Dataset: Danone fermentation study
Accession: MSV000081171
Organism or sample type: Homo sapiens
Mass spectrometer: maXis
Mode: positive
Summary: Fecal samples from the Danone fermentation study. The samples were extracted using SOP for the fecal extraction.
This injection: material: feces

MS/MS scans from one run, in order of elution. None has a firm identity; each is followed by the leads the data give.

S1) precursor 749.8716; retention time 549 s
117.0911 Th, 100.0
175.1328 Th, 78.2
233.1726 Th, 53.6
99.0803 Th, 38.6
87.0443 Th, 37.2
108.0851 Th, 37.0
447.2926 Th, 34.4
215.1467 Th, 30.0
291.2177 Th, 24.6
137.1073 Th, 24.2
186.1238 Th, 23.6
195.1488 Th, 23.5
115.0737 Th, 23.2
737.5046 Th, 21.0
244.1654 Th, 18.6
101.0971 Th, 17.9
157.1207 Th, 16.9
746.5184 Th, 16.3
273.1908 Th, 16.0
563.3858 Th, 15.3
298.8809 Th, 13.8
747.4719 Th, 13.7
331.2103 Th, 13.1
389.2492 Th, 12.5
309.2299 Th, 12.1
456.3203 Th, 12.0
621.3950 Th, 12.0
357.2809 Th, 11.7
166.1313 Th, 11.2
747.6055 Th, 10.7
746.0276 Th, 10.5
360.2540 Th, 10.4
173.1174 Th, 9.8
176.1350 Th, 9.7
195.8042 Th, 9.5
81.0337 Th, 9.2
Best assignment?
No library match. Formula: undetermined. By mass alone: 173.1174 C9H17O3+, 137.1073 C8H13N2+, 117.0911 C6H13O2+, 99.0803 C6H11O+, 87.0443 C4H7O2+, 81.0337 C5H5O+.

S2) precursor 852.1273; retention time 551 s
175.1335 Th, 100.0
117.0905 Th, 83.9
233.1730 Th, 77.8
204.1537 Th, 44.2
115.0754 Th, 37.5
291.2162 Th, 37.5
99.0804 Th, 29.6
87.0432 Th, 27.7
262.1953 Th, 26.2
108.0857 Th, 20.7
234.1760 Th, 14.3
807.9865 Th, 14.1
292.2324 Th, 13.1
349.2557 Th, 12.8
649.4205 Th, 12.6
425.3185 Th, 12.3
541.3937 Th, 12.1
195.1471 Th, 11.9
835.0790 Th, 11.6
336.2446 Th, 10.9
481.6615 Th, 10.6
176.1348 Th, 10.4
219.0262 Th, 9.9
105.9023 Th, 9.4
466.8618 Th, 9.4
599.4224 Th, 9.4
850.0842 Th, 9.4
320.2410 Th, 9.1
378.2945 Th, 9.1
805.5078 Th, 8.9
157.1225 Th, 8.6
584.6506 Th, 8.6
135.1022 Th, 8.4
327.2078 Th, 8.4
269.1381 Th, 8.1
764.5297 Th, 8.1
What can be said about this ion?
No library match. Formula: undetermined. By mass alone: 157.1225 C9H17O2+, 117.0905 C6H13O2+, 115.0754 C6H11O2+, 99.0804 C6H11O+.

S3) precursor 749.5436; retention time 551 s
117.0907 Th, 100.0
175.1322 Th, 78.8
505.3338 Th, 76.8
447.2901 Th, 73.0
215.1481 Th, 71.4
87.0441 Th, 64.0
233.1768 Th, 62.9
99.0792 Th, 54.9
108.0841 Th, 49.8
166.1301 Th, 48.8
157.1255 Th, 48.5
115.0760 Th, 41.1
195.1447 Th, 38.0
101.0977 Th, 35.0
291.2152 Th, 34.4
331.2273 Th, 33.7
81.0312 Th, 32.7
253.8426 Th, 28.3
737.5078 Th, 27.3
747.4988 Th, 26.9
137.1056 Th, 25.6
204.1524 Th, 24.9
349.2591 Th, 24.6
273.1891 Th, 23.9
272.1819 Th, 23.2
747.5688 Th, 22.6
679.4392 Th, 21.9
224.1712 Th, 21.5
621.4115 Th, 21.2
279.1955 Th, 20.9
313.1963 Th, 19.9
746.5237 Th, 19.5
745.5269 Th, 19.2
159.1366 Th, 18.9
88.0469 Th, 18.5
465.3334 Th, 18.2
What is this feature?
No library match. Formula: undetermined. By mass alone: 117.0907 C6H13O2+, 87.0441 C4H7O2+.
